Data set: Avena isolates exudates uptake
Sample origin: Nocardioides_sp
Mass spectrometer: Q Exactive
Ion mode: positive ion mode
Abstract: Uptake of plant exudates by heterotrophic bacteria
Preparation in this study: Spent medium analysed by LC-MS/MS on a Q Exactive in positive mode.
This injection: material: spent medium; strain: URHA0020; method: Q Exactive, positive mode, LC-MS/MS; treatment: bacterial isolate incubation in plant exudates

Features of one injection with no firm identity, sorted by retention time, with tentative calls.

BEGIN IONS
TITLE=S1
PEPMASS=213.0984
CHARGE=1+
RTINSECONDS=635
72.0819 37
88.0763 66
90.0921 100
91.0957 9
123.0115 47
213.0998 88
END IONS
Small ions: 90.0921 C4H12NO+, 88.0763 C4H10NO+, 72.0819 C4H10N+. Formula: undetermined. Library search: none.

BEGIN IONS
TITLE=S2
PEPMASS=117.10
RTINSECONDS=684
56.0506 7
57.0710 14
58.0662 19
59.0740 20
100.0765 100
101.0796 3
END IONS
Formula: undetermined. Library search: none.

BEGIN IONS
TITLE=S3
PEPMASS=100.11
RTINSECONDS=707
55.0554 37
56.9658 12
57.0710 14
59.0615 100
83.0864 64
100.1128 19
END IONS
Formula: undetermined. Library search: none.

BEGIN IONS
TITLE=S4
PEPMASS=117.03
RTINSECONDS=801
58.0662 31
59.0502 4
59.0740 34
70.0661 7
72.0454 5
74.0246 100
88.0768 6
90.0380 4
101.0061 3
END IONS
Small ions: 74.0246 C2H4NO2+. Formula: undetermined. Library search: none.

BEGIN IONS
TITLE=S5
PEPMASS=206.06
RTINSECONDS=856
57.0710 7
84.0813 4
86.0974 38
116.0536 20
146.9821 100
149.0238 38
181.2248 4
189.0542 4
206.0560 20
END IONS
Small ions: 86.0974 C5H12N+, 57.0710 C4H9+. Often a marker: 86.0974 (leucine or isoleucine immonium); isomers are possible. Formula: undetermined. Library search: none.

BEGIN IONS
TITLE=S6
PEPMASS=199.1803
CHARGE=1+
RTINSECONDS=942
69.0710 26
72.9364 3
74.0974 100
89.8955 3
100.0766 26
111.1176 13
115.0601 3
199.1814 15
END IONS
Small ions: 111.1176 C8H15+, 74.0974 C4H12N+, 69.0710 C5H9+. Formula: undetermined. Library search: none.

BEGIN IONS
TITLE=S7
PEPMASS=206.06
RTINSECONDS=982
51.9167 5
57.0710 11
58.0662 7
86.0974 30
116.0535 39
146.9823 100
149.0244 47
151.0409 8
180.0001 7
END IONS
Small ions: 86.0974 C5H12N+, 58.0662 C3H8N+, 57.0710 C4H9+. Often a marker: 86.0974 (leucine or isoleucine immonium); isomers are possible. Formula: undetermined. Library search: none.

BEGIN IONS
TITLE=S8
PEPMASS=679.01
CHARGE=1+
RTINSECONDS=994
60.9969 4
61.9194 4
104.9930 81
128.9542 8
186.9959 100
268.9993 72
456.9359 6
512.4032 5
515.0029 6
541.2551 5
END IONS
Probably not a sample metabolite as such: salt cluster ion, C16H24O16Na9+.

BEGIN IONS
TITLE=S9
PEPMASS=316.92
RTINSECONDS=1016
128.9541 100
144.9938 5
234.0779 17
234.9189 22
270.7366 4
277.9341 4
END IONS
Likely inorganic or metal-containing ion.

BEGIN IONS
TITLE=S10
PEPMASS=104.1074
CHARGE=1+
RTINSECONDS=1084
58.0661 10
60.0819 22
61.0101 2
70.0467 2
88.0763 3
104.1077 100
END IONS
Small ions: 88.0763 C4H10NO+, 60.0819 C3H10N+, 58.0661 C3H8N+. Formula: undetermined. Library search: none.

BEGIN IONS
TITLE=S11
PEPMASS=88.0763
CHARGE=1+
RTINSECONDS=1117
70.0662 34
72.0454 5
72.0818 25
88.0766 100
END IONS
Small ions: 72.0818 C4H10N+, 72.0454 C3H6NO+, 70.0662 C4H8N+. Often a marker: 70.0662 (proline immonium); isomers are possible. Formula: undetermined. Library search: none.

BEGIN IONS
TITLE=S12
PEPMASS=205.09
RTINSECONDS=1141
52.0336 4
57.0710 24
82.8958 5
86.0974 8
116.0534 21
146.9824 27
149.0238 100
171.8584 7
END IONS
Tentative composition C8H14NO5+. What was isolated is the M+1 isotope of that ion.

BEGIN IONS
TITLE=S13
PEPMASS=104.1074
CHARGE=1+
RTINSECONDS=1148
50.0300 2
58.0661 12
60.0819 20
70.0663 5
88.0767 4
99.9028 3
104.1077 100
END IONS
Small ions: 88.0767 C4H10NO+, 60.0819 C3H10N+, 58.0661 C3H8N+. Formula: undetermined. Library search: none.

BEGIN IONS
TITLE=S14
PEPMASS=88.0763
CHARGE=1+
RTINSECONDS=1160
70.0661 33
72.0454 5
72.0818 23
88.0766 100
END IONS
Small ions: 72.0818 C4H10N+, 72.0454 C3H6NO+, 70.0661 C4H8N+. Often a marker: 70.0661 (proline immonium); isomers are possible. Formula: undetermined. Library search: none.

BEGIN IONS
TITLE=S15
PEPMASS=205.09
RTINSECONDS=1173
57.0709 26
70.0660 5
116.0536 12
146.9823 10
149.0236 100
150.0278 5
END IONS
Tentative composition C8H14NO5+. What was isolated is the M+1 isotope of that ion.

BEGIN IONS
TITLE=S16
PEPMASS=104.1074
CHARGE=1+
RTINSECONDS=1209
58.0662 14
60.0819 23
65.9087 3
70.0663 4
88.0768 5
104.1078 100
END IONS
Small ions: 88.0768 C4H10NO+, 60.0819 C3H10N+, 58.0662 C3H8N+. Formula: undetermined. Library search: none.

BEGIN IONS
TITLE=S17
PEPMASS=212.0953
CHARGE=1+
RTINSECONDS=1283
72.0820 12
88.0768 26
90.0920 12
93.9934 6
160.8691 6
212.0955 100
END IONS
Small ions: 90.0920 C4H12NO+, 88.0768 C4H10NO+, 72.0820 C4H10N+. Formula: undetermined. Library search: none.

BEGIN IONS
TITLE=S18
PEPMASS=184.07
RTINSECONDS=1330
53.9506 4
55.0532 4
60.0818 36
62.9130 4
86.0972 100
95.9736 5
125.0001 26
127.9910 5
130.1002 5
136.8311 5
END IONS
Small ions: 60.0818 C3H10N+. Formula: undetermined. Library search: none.

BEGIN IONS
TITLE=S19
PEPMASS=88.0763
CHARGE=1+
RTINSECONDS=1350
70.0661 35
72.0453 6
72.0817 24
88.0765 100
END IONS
Small ions: 72.0817 C4H10N+, 72.0453 C3H6NO+, 70.0661 C4H8N+. Often a marker: 70.0661 (proline immonium); isomers are possible. Formula: undetermined. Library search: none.

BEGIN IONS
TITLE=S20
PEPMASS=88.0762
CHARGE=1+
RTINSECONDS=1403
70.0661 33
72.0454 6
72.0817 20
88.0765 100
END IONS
Small ions: 72.0817 C4H10N+, 72.0454 C3H6NO+, 70.0661 C4H8N+. Often a marker: 70.0661 (proline immonium); isomers are possible. Formula: undetermined. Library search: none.

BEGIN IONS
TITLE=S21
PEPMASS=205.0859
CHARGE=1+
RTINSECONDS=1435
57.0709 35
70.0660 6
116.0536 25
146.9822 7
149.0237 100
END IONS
Small ions: 70.0660 C4H8N+, 57.0709 C4H9+. Formula: undetermined. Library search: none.

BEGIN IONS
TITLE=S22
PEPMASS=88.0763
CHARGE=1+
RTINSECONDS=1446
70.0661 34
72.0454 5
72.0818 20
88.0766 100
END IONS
Small ions: 72.0818 C4H10N+, 72.0454 C3H6NO+, 70.0661 C4H8N+. Often a marker: 70.0661 (proline immonium); isomers are possible. Formula: undetermined. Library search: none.

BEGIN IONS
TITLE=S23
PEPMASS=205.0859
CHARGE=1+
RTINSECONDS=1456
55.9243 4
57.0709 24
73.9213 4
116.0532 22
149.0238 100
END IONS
Small ions: 57.0709 C4H9+. Formula: undetermined. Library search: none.

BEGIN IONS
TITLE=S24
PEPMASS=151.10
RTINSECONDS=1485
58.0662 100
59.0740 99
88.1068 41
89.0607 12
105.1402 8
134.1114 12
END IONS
Small ions: 58.0662 C3H8N+. Formula: undetermined. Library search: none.

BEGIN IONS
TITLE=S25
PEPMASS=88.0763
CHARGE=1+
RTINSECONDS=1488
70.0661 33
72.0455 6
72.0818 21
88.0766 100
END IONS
Small ions: 72.0818 C4H10N+, 72.0455 C3H6NO+, 70.0661 C4H8N+. Often a marker: 70.0661 (proline immonium); isomers are possible. Formula: undetermined. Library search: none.
